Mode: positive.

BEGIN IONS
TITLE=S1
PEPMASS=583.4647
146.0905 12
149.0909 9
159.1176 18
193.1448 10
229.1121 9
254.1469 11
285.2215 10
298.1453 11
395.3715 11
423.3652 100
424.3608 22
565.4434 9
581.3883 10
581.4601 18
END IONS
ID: No confident match or formula. tR 8.8 min.

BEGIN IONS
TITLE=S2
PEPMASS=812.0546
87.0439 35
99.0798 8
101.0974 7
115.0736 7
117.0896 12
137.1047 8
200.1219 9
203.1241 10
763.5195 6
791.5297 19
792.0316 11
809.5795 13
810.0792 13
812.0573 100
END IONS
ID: Low-mass fragments fit 87.0439 C4H7O2+. tR 9.1 min.

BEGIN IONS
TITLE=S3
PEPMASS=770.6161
87.0442 22 C4H7O2+
117.0890 17
175.1336 14
245.2256 12 C18H29+
250.2479 16
262.2520 100 C18H32N+
263.2557 17
337.1074 16
560.5392 13 C37H70NO2+
572.5349 19
590.5519 33 C38H72NO3+
592.5344 11
752.5952 21
753.6108 18 C44H83NO8+•
END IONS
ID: Likely formula C44H83NO9 ([M+H]+, ion C44H84NO9+). A better scan would help confirm this. tR 9.6 min.

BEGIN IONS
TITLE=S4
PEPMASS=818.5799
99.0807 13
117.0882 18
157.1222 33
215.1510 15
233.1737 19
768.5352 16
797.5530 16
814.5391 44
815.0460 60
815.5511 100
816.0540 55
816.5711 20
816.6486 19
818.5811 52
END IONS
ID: Low-mass fragments fit 157.1222 C9H17O2+, 99.0807 C6H11O+. tR 9.6 min.

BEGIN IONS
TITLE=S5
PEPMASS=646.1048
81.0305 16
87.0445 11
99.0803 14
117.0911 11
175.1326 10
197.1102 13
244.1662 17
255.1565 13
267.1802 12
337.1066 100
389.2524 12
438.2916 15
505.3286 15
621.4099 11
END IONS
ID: Low-mass fragments fit 117.0911 C6H13O2+, 99.0803 C6H11O+, 87.0445 C4H7O2+. tR 9.9 min.

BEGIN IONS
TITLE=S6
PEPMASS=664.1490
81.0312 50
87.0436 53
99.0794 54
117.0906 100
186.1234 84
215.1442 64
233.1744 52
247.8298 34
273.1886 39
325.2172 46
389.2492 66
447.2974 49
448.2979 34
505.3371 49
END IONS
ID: Low-mass fragments fit 117.0906 C6H13O2+, 87.0436 C4H7O2+. tR 10.0 min.

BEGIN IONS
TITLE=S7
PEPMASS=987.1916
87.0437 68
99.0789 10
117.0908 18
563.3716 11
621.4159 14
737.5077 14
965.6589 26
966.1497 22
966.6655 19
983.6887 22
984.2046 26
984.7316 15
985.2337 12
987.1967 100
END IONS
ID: Low-mass fragments fit 117.0908 C6H13O2+, 87.0437 C4H7O2+. tR 10.1 min.

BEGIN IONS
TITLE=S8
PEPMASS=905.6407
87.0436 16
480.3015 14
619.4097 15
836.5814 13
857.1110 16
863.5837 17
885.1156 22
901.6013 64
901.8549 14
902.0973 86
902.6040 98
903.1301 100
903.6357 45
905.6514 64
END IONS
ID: Low-mass fragments fit 87.0436 C4H7O2+. tR 10.2 min.

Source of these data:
Source: Homo sapiens
MS platform: maXis
Preparation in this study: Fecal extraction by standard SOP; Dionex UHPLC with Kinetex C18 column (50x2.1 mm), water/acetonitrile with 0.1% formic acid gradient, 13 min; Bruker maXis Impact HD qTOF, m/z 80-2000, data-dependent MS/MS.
Material: feces
Project: Danone fermentation study
